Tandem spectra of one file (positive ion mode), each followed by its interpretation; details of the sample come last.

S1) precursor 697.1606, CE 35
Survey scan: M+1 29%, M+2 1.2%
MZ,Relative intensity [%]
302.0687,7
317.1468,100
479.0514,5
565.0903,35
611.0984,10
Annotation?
Tentative formulas, best first: C24H34N4O18P+ (91% of fragment height). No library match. Elutes at 46.7 min.

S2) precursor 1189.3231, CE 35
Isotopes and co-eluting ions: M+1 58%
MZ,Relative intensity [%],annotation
415.1743,41,C23H27O7+
588.9718,54,
761.2364,100,C29H45O23+
763.3644,54,
827.2292,29,C29H47O27+
867.4562,32,
940.6255,45,
1146.9218,35,
What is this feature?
Best ion formula, uncertain: C54H61O30+. (p = 0.79). Elutes at 46.6 min.

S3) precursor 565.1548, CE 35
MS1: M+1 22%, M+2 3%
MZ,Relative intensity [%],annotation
271.0379,100,
272.1248,21,C13H20O6+•
403.0770,5,
433.0125,45,
434.0715,13,
What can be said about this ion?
Best ion formula, uncertain: C26H29O14+. This scan alone may not settle the call. (p = 0.71). Elutes at 46.5 min.

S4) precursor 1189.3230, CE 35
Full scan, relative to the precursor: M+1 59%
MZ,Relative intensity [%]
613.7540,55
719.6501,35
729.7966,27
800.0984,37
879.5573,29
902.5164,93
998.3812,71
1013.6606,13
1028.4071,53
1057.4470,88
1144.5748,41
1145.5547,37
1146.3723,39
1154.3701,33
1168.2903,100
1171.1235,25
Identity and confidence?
Best ion formula, uncertain: C54H61O30+. This scan alone may not settle the call. Some main peaks are unassigned, so the spectrum may be mixed. Elutes at 46.8 min.

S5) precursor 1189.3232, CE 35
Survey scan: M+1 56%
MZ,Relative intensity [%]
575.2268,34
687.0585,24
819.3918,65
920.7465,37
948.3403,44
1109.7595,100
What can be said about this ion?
Best ion formula, uncertain: C54H61O30+. Some main peaks are unassigned, so the spectrum may be mixed. Elutes at 46.8 min.

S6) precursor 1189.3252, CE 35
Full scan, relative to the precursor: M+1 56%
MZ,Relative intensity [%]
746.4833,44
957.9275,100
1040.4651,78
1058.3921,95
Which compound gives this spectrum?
Best ion formula, uncertain: C54H61O30+. This scan alone may not settle the call. Some main peaks are unassigned, so the spectrum may be mixed. Elutes at 46.4 min.

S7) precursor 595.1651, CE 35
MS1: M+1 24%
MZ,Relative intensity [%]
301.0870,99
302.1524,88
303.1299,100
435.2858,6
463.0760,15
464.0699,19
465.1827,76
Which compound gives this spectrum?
The ion is C27H31O15+. This scan alone may not settle the call. Elutes at 46.5 min.

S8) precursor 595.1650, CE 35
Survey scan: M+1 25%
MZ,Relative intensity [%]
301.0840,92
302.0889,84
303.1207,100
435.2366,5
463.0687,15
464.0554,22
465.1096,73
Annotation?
The ion is C27H31O15+. This scan alone may not settle the call. Elutes at 46.8 min.

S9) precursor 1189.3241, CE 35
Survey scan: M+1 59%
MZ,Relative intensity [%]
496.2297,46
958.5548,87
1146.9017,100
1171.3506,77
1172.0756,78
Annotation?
Best ion formula, uncertain: C54H61O30+. This scan alone may not settle the call. Some main peaks are unassigned, so the spectrum may be mixed. Elutes at 46.5 min.

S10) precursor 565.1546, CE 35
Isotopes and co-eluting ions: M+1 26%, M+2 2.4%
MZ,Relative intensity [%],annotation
271.0598,100,C15H11O5+
272.2011,6,
403.1000,6,
433.0173,49,
What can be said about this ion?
Best ion formula, uncertain: C26H29O14+. This scan alone may not settle the call. (p = 0.83). Elutes at 46.6 min.

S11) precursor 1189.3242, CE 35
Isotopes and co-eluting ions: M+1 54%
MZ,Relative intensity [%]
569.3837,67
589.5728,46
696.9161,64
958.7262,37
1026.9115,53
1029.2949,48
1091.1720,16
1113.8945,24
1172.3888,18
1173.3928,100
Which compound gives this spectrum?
Best ion formula, uncertain: C54H61O30+. This scan alone may not settle the call. Some main peaks are unassigned, so the spectrum may be mixed. Elutes at 46.5 min.

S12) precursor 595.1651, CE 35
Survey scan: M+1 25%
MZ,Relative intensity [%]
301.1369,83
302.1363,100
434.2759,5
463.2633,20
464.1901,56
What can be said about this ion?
The ion is C27H31O15+. This scan alone may not settle the call. Some main peaks are unassigned, so the spectrum may be mixed. Elutes at 46.8 min.

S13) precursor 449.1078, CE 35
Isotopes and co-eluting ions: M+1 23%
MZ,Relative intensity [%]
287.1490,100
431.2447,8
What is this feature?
The ion is C21H21O11+. This scan alone may not settle the call. Some main peaks are unassigned, so the spectrum may be mixed. Elutes at 46.5 min.

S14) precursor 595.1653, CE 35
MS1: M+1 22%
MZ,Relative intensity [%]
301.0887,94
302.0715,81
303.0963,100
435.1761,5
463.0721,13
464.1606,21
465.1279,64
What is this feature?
The ion is C27H31O15+. This scan alone may not settle the call. Elutes at 46.5 min.

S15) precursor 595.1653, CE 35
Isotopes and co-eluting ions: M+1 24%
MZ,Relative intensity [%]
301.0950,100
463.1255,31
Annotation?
The ion is C27H31O15+. This scan alone may not settle the call. Some main peaks are unassigned, so the spectrum may be mixed. Elutes at 46.7 min.

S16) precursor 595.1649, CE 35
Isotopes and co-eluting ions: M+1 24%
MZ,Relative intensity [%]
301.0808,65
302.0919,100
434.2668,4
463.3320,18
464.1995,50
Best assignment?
The ion is C27H31O15+. This scan alone may not settle the call. Some main peaks are unassigned, so the spectrum may be mixed. Elutes at 46.7 min.

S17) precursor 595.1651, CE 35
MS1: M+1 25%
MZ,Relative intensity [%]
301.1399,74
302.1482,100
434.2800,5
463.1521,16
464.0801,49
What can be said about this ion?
The ion is C27H31O15+. This scan alone may not settle the call. Some main peaks are unassigned, so the spectrum may be mixed. Elutes at 46.8 min.

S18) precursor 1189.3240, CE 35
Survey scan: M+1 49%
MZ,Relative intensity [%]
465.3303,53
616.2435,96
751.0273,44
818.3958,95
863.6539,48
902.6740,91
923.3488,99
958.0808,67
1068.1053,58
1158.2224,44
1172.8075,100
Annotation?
Best ion formula, uncertain: C54H61O30+. This scan alone may not settle the call. Some main peaks are unassigned, so the spectrum may be mixed. Elutes at 46.5 min.

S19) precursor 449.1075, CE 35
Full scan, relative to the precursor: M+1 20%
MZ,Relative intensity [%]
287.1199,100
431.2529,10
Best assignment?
The ion is C21H21O11+. This scan alone may not settle the call. Some main peaks are unassigned, so the spectrum may be mixed. Elutes at 46.5 min.

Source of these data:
Listed for the study as a whole: Petroselinum crispum, blank sample
MS platform: LTQ-FT (Thermo Fisher Scientific)
Sample metadata: organism: Petroselinum crispum; tissue: shoot; cultivar: Paramount; treatment: greenhouse grown, 15N labeled
Study: LC-MS analysis of parsley
